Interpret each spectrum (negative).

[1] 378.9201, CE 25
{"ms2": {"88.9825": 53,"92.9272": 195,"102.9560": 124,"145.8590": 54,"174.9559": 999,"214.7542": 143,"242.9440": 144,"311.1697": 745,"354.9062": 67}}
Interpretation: Reads as inorganic or metal-containing ion. This scan alone may not settle the call. Estimated probability 0.78. The spectrum may be mixed. It comes off at 20.5 min.

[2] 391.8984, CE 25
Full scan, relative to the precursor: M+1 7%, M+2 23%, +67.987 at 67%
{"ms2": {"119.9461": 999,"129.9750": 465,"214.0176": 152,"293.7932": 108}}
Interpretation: Reads as inorganic or metal-containing ion. This scan alone may not settle the call. Estimated probability 0.78. It comes off at 20.5 min.

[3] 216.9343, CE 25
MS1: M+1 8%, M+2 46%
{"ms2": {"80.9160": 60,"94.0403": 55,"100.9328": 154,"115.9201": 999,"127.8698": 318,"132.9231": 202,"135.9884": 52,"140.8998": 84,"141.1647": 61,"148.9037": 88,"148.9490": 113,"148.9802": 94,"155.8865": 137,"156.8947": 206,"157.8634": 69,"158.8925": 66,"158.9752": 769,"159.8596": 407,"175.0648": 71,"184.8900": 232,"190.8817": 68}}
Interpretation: Reads as inorganic or metal-containing ion. Estimated probability 0.80. It comes off at 20.6 min.

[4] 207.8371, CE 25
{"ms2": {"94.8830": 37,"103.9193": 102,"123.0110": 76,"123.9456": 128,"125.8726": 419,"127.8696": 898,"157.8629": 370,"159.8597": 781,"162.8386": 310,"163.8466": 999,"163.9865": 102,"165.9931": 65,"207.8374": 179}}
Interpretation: Reads as inorganic or metal-containing ion. Estimated probability 0.80. It comes off at 20.5 min.

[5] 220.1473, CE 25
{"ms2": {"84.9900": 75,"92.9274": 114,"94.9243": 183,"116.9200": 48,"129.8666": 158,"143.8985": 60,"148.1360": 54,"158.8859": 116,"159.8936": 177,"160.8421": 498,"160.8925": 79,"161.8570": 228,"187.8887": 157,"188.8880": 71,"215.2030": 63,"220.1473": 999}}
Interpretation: Reads as inorganic or metal-containing ion. Estimated probability 0.80. The spectrum may be mixed. It comes off at 20.5 min.

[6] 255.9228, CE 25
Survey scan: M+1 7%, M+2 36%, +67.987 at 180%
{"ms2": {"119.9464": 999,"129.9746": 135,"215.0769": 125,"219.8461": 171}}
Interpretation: Reads as inorganic or metal-containing ion. Estimated probability 0.80. It comes off at 20.6 min.

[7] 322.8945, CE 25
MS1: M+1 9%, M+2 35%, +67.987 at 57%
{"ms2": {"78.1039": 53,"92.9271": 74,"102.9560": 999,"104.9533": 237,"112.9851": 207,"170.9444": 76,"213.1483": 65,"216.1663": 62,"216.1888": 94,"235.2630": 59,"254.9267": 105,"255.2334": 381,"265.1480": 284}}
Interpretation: Reads as inorganic or metal-containing ion. Estimated probability 0.80. It comes off at 20.6 min.

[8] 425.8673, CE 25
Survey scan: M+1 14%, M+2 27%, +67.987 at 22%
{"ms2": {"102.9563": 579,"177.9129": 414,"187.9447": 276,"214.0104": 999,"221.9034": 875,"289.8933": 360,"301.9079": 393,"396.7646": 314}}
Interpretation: Reads as inorganic or metal-containing ion. Estimated probability 0.80. It comes off at 20.5 min.

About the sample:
Organism or sample type: Homo sapiens
MS platform: ABI Sciex 6600 TripleTOF
Genotype: circLARP2 knockout
Material: Cultured cells
Strain: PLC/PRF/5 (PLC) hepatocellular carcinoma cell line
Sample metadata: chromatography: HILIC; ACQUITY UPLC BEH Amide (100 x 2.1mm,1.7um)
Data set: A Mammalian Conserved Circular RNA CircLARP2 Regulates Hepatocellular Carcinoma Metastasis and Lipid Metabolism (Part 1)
